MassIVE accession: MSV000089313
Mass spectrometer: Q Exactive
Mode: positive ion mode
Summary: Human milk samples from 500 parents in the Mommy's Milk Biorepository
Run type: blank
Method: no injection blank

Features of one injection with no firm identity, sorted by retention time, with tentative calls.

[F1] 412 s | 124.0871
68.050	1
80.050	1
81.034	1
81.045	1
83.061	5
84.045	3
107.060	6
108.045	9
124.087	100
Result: Precursor loses NH3 to 107.060. Main product ions: 107.060 C6H7N2+, 83.061 C4H7N2+, 81.045 C4H5N2+, 80.050 C5H6N+. The ion is C6H10N3+. Class: Diazines.

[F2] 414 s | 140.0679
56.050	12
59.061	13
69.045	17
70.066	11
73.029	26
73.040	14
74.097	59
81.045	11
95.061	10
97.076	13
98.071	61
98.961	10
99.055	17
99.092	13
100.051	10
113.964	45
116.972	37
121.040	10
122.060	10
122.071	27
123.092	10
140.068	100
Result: By mass alone: 100.051 C3H6N3O+, 99.055 C4H7N2O+, 98.071 C4H8N3+, 81.045 C4H5N2+, 73.040 C2H5N2O+, 73.029 C3H5O2+, 70.066 C4H8N+, 69.045 C3H5N2+. Commonly read as 70.066 (proline immonium), though other structures fit.

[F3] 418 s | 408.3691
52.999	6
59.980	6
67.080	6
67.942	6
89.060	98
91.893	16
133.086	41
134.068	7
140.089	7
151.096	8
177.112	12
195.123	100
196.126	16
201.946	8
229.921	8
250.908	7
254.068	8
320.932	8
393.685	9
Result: Tentatively 2-[2-[2-(2-tetradecoxyethoxy)ethoxy]ethoxy]ethanol, CCCCCCCCCCCCCCOCCOCCOCCOCCO or a related isomer (C22H46O5, [M+NH4]+). Class: Organooxygen compounds. This scan alone may not settle the call.
Possible structures for C22H46O5 [M+NH4]+ (probability): 2-[2-[2-(2-tetradecoxyethoxy)ethoxy]ethoxy]ethanol, CCCCCCCCCCCCCCOCCOCCOCCOCCO 59%; other 41%
